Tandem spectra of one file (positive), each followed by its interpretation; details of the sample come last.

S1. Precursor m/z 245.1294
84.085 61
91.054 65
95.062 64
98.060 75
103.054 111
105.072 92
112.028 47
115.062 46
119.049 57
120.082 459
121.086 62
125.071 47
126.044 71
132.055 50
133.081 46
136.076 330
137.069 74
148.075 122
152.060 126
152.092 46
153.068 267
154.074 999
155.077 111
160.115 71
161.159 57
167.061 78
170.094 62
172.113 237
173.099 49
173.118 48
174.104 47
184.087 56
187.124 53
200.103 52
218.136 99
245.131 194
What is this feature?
[M+H]+ of C14H16N2O2; a weak lead is cyclo(L-Phe-D-Pro), O=C1NC(Cc2ccccc2)C(=O)N2CCCC12 or something close to it. RT = 3.2 min.
Assigned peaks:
245.131 C14H17N2O2+ (precursor)
187.124 C12H15N2+
172.113 C12H14N+
167.061 C11H7N2+
153.068 C7H9N2O2+
148.075 C9H10NO+
137.069 C7H9N2O+
136.076 C8H10NO+
125.071 C6H9N2O+
120.082 C8H10N+
119.049 C8H7O+
103.054 C8H7+
98.060 C5H8NO+
91.054 C7H7+
Structure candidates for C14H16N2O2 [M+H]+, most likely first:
cyclo(L-Phe-D-Pro), O=C1NC(Cc2ccccc2)C(=O)N2CCCC12, p=0.56
none of these, p=0.44

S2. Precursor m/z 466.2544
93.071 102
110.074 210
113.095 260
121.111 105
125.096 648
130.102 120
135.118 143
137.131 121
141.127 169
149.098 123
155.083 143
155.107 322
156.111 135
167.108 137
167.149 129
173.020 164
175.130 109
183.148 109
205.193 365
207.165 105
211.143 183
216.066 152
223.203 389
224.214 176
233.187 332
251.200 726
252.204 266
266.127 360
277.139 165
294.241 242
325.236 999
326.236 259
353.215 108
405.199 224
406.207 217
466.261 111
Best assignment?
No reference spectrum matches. Tentative formulas, best first: C23H36N3O7+, score 0.09. Precursor loses C2H8NO4P to 325.236. Low-mass fragments fit 135.118 C10H15+, 93.071 C7H9+. RT = 5.1 min

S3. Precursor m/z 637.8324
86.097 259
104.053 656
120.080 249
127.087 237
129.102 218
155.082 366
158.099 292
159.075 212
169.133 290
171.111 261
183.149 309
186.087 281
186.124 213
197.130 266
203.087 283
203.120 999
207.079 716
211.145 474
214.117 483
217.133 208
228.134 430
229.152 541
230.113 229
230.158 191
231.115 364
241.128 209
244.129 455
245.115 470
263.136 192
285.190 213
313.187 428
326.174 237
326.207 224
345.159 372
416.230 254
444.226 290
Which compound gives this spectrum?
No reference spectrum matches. Formula: undetermined. Low-mass fragments fit 86.097 C5H12N+. RT = 4.2 min

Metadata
Source given for the study: environmental samples
Acquired on: maXis
Preparation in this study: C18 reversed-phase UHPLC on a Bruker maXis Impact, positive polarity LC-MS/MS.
Setting: cave
Material: bacterial isolate
Data set: Cave Bacteria Metabolic Profiling
Repository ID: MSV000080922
